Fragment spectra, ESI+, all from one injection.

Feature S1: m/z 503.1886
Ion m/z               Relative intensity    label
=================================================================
105.034               131                   C7H5O+
149.059               999                   C9H9O2+
150.062               105
193.085               50                    C11H13O3+
282.082               52
Annotation: Likely formula C26H30O10 ([M+H]+, ion C26H31O10+). This scan alone may not settle the call. Retention time: 6.2 min.
Ranked candidates for C26H30O10 [M+H]+: O=C(CCC(=O)OCCOCCOC(=O)c1ccccc1)OCCOCCOC(=O)c1ccccc1 (in silico), p=0.20 | something else, p=0.80

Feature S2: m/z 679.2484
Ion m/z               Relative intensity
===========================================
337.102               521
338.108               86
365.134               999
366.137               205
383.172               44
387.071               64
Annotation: Best ion formula, uncertain: C38H40NaO10+. Another ion of the same compound would help confirm this. Retention time: 6.2 min.

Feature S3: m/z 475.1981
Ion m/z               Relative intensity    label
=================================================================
105.034               381                   C7H5O+
149.023               198                   C8H5O3+
149.059               999                   C9H9O2+
150.064               112
159.064               60
161.036               103
163.075               527                   C10H11O2+
164.077               131
233.078               86
257.069               51                    C11H13O7+
257.099               139                   C19H13O+
261.109               57
355.165               233
361.125               130
415.185               215
473.263               130
473.297               116
475.203               134                   C25H31O9+ precursor
Annotation: Likely formula C25H30O9 ([M+H]+, ion C25H31O9+). Likely class: Benzene and substituted derivatives. Another ion of the same compound would help confirm this. Retention time: 5.7 min.

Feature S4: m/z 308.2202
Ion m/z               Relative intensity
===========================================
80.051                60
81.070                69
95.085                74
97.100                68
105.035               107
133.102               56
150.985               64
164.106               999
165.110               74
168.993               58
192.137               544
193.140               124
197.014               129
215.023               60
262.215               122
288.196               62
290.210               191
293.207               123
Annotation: Likely formula C18H29NO3 ([M+H]+, ion C18H30NO3+). Retention time: 6.3 min.

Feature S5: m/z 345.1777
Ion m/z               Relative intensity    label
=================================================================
105.033               760
106.037               52
163.074               803
164.076               83
215.042               82
233.053               157
289.116               507                   C11H23NaO5P+ (loss of C4H8)
290.121               55
345.178               999                   C15H31NaO5P+ precursor
Annotation: Likely formula C15H31O5P ([M+Na]+, ion C15H31NaO5P+). Likely class: Organic phosphonic acids and derivatives. This scan alone may not settle the call. Retention time: 6.5 min.
Ranked candidates for C15H31O5P [M+Na]+: butyl 3-dibutoxyphosphorylpropanoate, CCCCOC(=O)CCP(=O)(OCCCC)OCCCC, p=0.33 | butyl 2-dibutoxyphosphorylpropanoate, CCCCOC(=O)C(C)P(=O)(OCCCC)OCCCC, p=0.05 | something else, p=0.62

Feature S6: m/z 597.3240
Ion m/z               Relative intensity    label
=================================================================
125.094               35                    C6H14NaO+
149.059               20
171.102               23
189.115               31                    C9H17O4+
197.013               22
211.094               58                    C9H16NaO4+
227.126               51
285.113               19
337.105               23
371.213               22
387.232               31                    C18H36NaO7+
407.054               66
409.057               22
409.220               210
410.220               45
437.214               90                    C21H34NaO8+ (loss of C8H16O3)
595.345               228
597.324               999                   C29H50NaO11+ precursor
Annotation: Ion formula C29H50NaO11+; adduct and structure open. Likely class: Glycerolipids. Retention time: 5.7 min.

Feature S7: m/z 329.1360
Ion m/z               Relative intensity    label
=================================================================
105.033               246                   C7H5O+
119.048               397                   C8H7O+
149.059               999                   C9H9O2+ (loss of C10H12O3)
150.062               51
163.074               573                   C10H11O2+ (loss of C9H10O3)
164.077               61
Annotation: [M+H]+ of C19H20O5; best candidate, uncertain: 2-(2-benzoyloxyethoxy)ethyl 4-methylbenzoate, Cc1ccc(C(=O)OCCOCCOC(=O)c2ccccc2)cc1. Likely class: Benzene and substituted derivatives. This scan alone may not settle the call. Retention time: 6.4 min.
Ranked candidates for C19H20O5 [M+H]+: 2-(2-benzoyloxyethoxy)ethyl 4-methylbenzoate, Cc1ccc(C(=O)OCCOCCOC(=O)c2ccccc2)cc1, p=0.52 | something else, p=0.48

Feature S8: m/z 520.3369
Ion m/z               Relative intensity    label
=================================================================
125.000               42                    C2H6O4P+
149.059               321                   C9H9O2+
184.072               999                   C5H15NO4P+
185.075               62
Annotation: Likely formula C26H50NO7P ([M+H]+, ion C26H51NO7P+). Likely class: Glycerophospholipids. This scan alone may not settle the call. Retention time: 6.2 min.

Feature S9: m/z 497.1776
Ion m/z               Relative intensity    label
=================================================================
105.033               11
129.052               63                    C4H10NaO3+
215.023               10
233.078               226                   C11H14NaO4+
234.082               25
261.108               36                    C13H18NaO4+
277.068               142                   C12H14NaO6+
278.072               16
305.100               11
375.143               18
381.094               211                   C19H18NaO7+ (loss of C6H12O2)
382.097               58
497.178               999                   C25H30NaO9+ precursor
Annotation: Likely formula C25H30O9 ([M+Na]+, ion C25H30NaO9+). Likely class: Benzene and substituted derivatives. Retention time: 5.7 min.

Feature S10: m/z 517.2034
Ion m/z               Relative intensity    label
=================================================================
105.033               110                   C7H5O+
149.059               999                   C9H9O2+
150.062               109
193.084               65
Annotation: Best ion formula, uncertain: C27H33O10+. Another ion of the same compound would help confirm this. Retention time: 6.5 min.

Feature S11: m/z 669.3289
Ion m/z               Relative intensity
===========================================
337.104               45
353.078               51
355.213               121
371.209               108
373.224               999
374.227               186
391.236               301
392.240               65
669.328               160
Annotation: Formula candidates: C37H49O11+ 0.30. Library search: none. Retention time: 6.1 min.

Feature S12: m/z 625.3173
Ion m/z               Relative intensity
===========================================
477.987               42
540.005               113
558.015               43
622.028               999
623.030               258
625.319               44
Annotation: Best ion formula, uncertain: C30H50NaO12+. This scan alone may not settle the call. Much of the strong signal is not assigned to this ion. Retention time: 5.8 min.

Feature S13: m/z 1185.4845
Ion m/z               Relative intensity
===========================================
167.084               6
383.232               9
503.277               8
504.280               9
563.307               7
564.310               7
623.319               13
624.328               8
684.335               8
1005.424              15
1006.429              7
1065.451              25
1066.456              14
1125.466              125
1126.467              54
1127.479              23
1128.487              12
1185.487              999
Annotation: Mass differences fit C2H4O2 to 1125.466, C6H12O6 to 1005.424. No confident formula. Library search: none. Retention time: 6.3 min.

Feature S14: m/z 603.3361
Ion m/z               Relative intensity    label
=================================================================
97.102                91                    C7H13+
125.096               333                   C8H13O+
153.091               127                   C9H13O2+
171.101               258                   C9H15O3+
189.111               470                   C9H17O4+
227.127               999                   C12H19O4+
228.130               145
245.137               128                   C12H21O5+
365.135               139
379.209               90                    C21H31O6+
397.220               619                   C21H33O7+
398.225               158
415.231               657                   C21H35O8+ (loss of C9H16O4)
416.235               135
549.306               78                    C30H45O9+ (loss of 3 H2O)
567.315               140                   C30H47O10+ (loss of 2 H2O)
585.326               187                   C30H49O11+ (loss of H2O)
586.328               60
Annotation: Best ion formula, uncertain: C30H51O12+. Retention time: 5.8 min.

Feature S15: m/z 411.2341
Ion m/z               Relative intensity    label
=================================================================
105.033               79
133.064               46
149.060               119                   C9H9O2+
150.063               37
178.999               47
191.109               40                    C12H15O2+
215.020               49
285.058               33
411.234               999                   C20H36NaO7+ precursor
Annotation: Best ion formula, uncertain: C20H36NaO7+. Retention time: 6.2 min.

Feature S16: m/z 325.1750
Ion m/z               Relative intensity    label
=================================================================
98.984                437                   H4O4P+
105.035               84                    C7H5O+
109.005               46                    C2H6O3P+
110.984               202                   CH4O4P+
137.000               294                   C3H6O4P+ (loss of C11H24O2)
138.979               613                   C2H4O5P+ (loss of C12H26O)
149.062               40                    C9H9O2+ (loss of C5H21O4P)
155.008               53
156.989               999                   C2H6O6P+ (loss of C12H24)
178.998               67
197.009               88
213.050               52
215.021               120
285.062               43
Annotation: Best ion formula, uncertain: C14H30O6P+. This scan alone may not settle the call. Retention time: 6.6 min.

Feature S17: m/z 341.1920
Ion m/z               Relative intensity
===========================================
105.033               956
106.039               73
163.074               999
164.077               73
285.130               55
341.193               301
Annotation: Formula candidates: C13H29N2O8+ 0.12. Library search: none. Retention time: 5.9 min.

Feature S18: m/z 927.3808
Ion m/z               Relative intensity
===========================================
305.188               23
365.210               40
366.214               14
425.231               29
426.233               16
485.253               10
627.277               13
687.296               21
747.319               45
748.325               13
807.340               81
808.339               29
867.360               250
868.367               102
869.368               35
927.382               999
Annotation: Mass differences fit C2H4O2 to 867.360, C6H12O6 to 747.319. No confident formula. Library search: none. Retention time: 5.9 min.

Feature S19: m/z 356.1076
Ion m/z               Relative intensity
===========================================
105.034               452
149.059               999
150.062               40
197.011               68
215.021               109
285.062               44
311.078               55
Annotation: Formula candidates: C15H19FN3O4S+ 0.46. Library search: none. Retention time: 6.1 min.

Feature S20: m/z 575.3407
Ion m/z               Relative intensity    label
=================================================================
97.102                128                   C7H13+
125.096               291                   C8H13O+
171.101               260                   C9H15O3+
189.112               389                   C9H17O4+
227.127               500                   C12H19O4+
228.130               103
245.137               210                   C12H21O5+
261.110               626                   C15H17O4+
262.111               102
337.103               999
338.107               232
365.135               314
369.227               216                   C20H33O6+
387.236               263                   C20H35O7+ (loss of C9H16O4)
388.239               84
415.234               95                    C21H35O8+ (loss of C8H16O3)
539.320               90                    C29H47O9+ (loss of 2 H2O)
557.331               106                   C29H49O10+ (loss of H2O)
Annotation: Best ion formula, uncertain: C29H51O11+. Retention time: 5.8 min.

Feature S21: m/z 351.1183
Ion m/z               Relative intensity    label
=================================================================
79.055                39                    C6H7+
105.033               116
119.048               46
149.059               97
165.092               34                    C10H13O2+ (loss of C9H7NaO3)
179.002               34
215.021               42
311.184               35
329.199               42
347.213               29
349.197               32
351.119               999                   C19H20NaO5+ precursor
Annotation: [M+Na]+ of C19H20O5; best candidate, uncertain: 2-(2-benzoyloxyethoxy)ethyl 4-methylbenzoate, Cc1ccc(C(=O)OCCOCCOC(=O)c2ccccc2)cc1. Likely class: Benzene and substituted derivatives. Another ion of the same compound would help confirm this. Retention time: 6.4 min.

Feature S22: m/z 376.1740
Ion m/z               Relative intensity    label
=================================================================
105.034               202                   C7H5O+ benzoyl
149.059               999                   C9H9O2+ (*CCOC(=O)c1ccccc1)
150.063               109
Annotation: [M+NH4]+ of C20H22O6, probably Triethylene glycol dibenzoate, O=C(OCCOCCOCCOC(=O)c1ccccc1)c1ccccc1. Likely class: Benzene and substituted derivatives. This scan alone may not settle the call. Retention time: 6.1 min.
Ranked candidates for C20H22O6 [M+NH4]+: Triethylene glycol dibenzoate, O=C(OCCOCCOCCOC(=O)c1ccccc1)c1ccccc1, p=0.90 | something else, p=0.10

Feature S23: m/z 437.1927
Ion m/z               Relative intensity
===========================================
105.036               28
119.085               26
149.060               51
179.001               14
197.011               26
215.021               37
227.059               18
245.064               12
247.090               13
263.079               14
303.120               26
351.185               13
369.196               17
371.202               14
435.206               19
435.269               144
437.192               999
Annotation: Best ion formula, uncertain: C24H30NaO6+. This scan alone may not settle the call. Retention time: 5.8 min.

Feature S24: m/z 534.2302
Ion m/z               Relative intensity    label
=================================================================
105.033               87                    C7H5O+
149.059               999                   C9H9O2+
150.062               116
193.084               91
Annotation: Likely formula C27H32O10 ([M+NH4]+, ion C27H36NO10+). Likely class: Benzene and substituted derivatives. This scan alone may not settle the call. Retention time: 6.5 min.
Ranked candidates for C27H32O10 [M+NH4]+: O=C(CCCC(=O)OCCOCCOC(=O)c1ccccc1)OCCOCCOC(=O)c1ccccc1 (in silico), p=0.13 | CC(CC(=O)OCCOCCOC(=O)c1ccccc1)C(=O)OCCOCCOC(=O)c1ccccc1 (in silico), p=0.03 | something else, p=0.84

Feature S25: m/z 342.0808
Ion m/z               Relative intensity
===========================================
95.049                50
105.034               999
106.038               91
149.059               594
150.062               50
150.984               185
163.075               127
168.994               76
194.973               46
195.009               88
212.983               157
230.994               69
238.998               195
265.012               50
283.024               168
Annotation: Probably not a sample metabolite as such: calcium adduct ion, CaC17H19N2OCl+. Retention time: 6.0 min.

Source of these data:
Organism or sample type: Homo sapiens
Instrument: maXis
Preparation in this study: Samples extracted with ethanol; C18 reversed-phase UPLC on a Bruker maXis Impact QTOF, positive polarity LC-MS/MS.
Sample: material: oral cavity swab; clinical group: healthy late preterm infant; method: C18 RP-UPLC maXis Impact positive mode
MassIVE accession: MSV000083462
